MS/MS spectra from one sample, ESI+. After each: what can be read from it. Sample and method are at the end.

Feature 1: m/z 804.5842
MAIN PEAKS (over 25%): 385.307 [C26H41O2+] 420.357 [C23H51NO3P+]
OTHER PEAKS (up to 25%): 421.063 663.677 760.647 761.637 786.719
ID: Composition C47H83NO7P+; not identified further. A better scan would help confirm this. Estimated probability 0.98. tR 58.9 min.

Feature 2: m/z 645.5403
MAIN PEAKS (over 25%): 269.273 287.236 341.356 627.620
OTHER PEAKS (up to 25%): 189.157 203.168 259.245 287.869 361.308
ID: Ion formula probably C41H73O5+. tR 58.9 min.

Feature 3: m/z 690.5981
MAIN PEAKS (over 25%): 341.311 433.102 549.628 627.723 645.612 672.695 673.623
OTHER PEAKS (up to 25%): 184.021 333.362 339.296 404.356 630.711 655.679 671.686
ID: Ion formula probably C43H80NO5+. A better scan would help confirm this. Some main peaks are unassigned, so the spectrum may be mixed. tR 58.9 min.

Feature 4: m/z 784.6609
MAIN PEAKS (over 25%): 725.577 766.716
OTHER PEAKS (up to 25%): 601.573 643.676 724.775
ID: Composition C46H90NO8+; not identified further. A better scan would help confirm this. tR 58.9 min.

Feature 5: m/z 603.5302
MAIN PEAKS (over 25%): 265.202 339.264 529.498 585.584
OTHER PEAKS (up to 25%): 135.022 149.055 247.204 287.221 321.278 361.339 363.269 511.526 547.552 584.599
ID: Ion formula probably C39H71O4+. A better scan would help confirm this. tR 58.9 min.

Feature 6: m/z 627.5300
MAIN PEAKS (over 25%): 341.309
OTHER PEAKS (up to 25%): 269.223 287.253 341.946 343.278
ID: Composition C41H71O4+; not identified further. A better scan would help confirm this. Some main peaks are unassigned, so the spectrum may be mixed. tR 59.0 min.

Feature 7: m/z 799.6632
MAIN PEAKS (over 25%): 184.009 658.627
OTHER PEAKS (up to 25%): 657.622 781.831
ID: Composition C46H92N2O6P+; not identified further. A better scan would help confirm this. Some main peaks are unassigned, so the spectrum may be mixed. tR 59.1 min.

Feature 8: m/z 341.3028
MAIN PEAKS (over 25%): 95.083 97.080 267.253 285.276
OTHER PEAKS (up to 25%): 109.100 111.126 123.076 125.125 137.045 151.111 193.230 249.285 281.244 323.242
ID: Composition C21H41O3+; not identified further. A better scan would help confirm this. Some main peaks are unassigned, so the spectrum may be mixed. tR 59.2 min.

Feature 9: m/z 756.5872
MAIN PEAKS (over 25%): 367.334 [C27H43+] 390.264 [C23H36NO4+] 697.545
OTHER PEAKS (up to 25%): 364.278 390.865 392.297 393.363 418.336 573.533 [C35H74O3P+] 615.636 738.626
ID: Composition C43H83NO7P+; not identified further. Class: Glycerophospholipids. A better scan would help confirm this. Estimated probability 0.97. tR 59.2 min.

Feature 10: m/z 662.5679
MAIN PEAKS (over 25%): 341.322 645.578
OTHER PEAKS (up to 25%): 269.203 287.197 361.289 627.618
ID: Ion formula probably C41H76NO5+. A better scan would help confirm this. Some main peaks are unassigned, so the spectrum may be mixed. tR 59.2 min.

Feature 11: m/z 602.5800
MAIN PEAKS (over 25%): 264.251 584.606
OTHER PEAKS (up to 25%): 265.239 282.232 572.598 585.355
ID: Composition C40H76NO2+; not identified further. A better scan would help confirm this. Some main peaks are unassigned, so the spectrum may be mixed. tR 59.3 min.

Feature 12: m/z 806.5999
MAIN PEAKS (over 25%): 184.072 [C5H15NO4P+]
OTHER PEAKS (up to 25%): 91.054 [C7H7+] 93.070 [C7H9+] 95.085 [C7H11+] 119.085 [C9H11+] 121.101 [C9H13+] 131.085 [C10H11+] 348.361 [C24H46N+] 361.272 [C23H37O3+] 387.287 [C25H39O3+] 389.303 [C25H41O3+] 415.319 [C27H43O3+] 417.335 [C27H45O3+] 446.337 [C24H49NO4P+]
ID: Ion formula probably C47H85NO7P+. Estimated probability 0.69. tR 59.3 min.

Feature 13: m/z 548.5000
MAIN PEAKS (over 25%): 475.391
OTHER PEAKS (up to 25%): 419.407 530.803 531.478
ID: Composition C35H66NO3+; not identified further. A better scan would help confirm this. Some main peaks are unassigned, so the spectrum may be mixed. tR 59.3 min.

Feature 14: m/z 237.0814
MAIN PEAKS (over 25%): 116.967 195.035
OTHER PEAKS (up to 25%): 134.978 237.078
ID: Probably not a sample metabolite as such: calcium adduct ion, CaC8H21O3S+. Estimated probability 0.93. tR 59.3 min.

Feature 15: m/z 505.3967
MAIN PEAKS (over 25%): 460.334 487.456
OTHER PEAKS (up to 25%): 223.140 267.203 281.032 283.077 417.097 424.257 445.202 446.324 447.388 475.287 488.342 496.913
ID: Ion formula probably C30H53N2O4+. A better scan would help confirm this. Some main peaks are unassigned, so the spectrum may be mixed. tR 59.3 min.

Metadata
Organism: Mus musculus
MS platform: LTQ Orbitrap Velos
Study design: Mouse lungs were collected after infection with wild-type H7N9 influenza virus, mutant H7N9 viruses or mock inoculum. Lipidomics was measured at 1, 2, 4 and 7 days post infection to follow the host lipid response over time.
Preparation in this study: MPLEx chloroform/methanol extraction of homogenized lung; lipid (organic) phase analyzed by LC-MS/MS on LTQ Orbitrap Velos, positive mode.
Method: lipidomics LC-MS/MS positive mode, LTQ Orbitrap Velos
Material: lung
Time: 7 days
Project: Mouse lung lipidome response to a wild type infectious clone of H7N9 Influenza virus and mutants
